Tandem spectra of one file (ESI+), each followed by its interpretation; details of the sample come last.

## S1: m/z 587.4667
57.0705=223 = C4H9+ / 69.0704=62 = C5H9+ / 71.0860=274 = C5H11+ / 73.0288=147 = C3H5O2+ / 83.0858=65 = C6H11+ / 85.1014=211 = C6H13+ / 97.1013=78 = C7H13+ / 105.0004=999 = C3H5O2S+ / 123.0108=70 = C3H7O3S+
Interpretation: Best ion formula, uncertain: C34H67O5S+. Estimated probability 0.66. Observed at 496 s.
Candidates for C34H66O5S [M+H]+, with the chance of each: CCCCCCCCCCCCCCOC(=O)CC[S+]([O-])CCC(=O)OCCCCCCCCCCCCCC (in silico) 0.15 | not listed 0.85

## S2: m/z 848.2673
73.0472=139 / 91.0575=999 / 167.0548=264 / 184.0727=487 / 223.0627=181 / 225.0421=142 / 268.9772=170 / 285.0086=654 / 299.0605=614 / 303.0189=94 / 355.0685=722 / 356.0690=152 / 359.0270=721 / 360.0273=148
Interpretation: Reads as siloxane background ion. Estimated probability 0.95. Observed at 496 s.

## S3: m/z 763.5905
86.0966=73 = C5H12N+ / 184.0728=999 = C5H15NO4P+ / 185.0763=268 / 186.0771=128 / 236.1483=74 = C10H22NO5+ / 482.3822=54 = C28H52NO5+ / 500.3929=105
Interpretation: Best ion formula, uncertain: C41H84N2O8P+. Estimated probability 0.68. Observed at 497 s.

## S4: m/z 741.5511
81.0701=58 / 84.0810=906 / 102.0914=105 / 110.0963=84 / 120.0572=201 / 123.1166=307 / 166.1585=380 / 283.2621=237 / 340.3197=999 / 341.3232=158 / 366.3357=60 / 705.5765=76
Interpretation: By mass alone: 166.1585 C11H20N+, 110.0963 C7H12N+, 102.0914 C5H12NO+, 84.0810 C5H10N+, 81.0701 C6H9+. Observed at 497 s.

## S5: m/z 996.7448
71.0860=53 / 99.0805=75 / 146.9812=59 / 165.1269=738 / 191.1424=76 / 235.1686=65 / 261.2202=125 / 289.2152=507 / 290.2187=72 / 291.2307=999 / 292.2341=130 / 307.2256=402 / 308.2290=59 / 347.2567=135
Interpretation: By mass alone: 99.0805 C6H11O+, 71.0860 C5H11+. Observed at 498 s.

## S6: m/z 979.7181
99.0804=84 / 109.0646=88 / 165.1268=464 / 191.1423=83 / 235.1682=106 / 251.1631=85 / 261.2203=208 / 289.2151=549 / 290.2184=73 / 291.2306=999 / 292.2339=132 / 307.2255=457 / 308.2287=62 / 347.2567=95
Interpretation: By mass alone: 109.0646 C7H9O+, 99.0804 C6H11O+. Observed at 498 s.

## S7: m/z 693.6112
70.0656=227 = C4H8N+ / 84.0810=250 = C5H10N+ / 115.0865=204 = C5H11N2O+ / 116.0704=579 = C5H10NO2+ / 129.1019=999 = C6H13N2O+ / 147.1122=120 = C6H15N2O2+ / 184.0728=238 = C9H12O4+• / 350.2674=248 / 352.2832=799 = C21H38NO3+ / 353.2861=130 / 380.3149=106 = C23H42NO3+ / 411.3567=297 = C24H47N2O3+ / 495.2646=123 / 693.6122=415 = precursor
Interpretation: Likely formula C42H80N2O5 ([M+H]+, ion C42H81N2O5+). Class: Carboxylic acids and derivatives. A better scan would help confirm this. Estimated probability 0.82. Observed at 498 s.
Candidates for C42H80N2O5 [M+H]+, with the chance of each: CCCCCCCCC=CCCCCCCCC(=O)OC(CCCCCCCCCC)CCCCCCCC(=O)NC(CCCN)C(=O)O 0.12 | CCCCCCCCC=CCCCCCCCC(=O)OC(CCCCCCCCCCCCCCCC)CC(=O)NC(CCCN)C(=O)O (in silico) 0.05 | CCCCCCCCCCCCCCCC(CC(=O)NC(CCCN)C(=O)O)OC(=O)CCCCCCCCCC1CC1CCCCCC 0.04 | not listed 0.79

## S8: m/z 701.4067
69.0704=170 = C5H9+ / 71.0860=161 = C5H11+ / 81.0702=412 = C6H9+ / 83.0858=269 = C6H11+ / 93.0701=153 = C7H9+ / 95.0856=466 = C7H11+ / 97.1013=190 = C7H13+ / 109.1010=283 = C8H13+ / 121.1010=169 / 123.1167=223 / 132.0651=332 / 137.0681=999 / 266.2836=186 / 337.2726=427
Interpretation: Best ion formula, uncertain: C42H63KO4P+. This ion alone may not settle the call. Estimated probability 0.80. Observed at 499 s.

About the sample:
Mass spectrometer: Q Exactive Plus
Study design: Neuro-2a cells were exposed to the neonicotinoids imidacloprid and acetamiprid at two doses, alongside untreated controls. Non-targeted lipidomics and metabolomics were used to assess changes in cellular profiles.
Run type: pooled QC
Project: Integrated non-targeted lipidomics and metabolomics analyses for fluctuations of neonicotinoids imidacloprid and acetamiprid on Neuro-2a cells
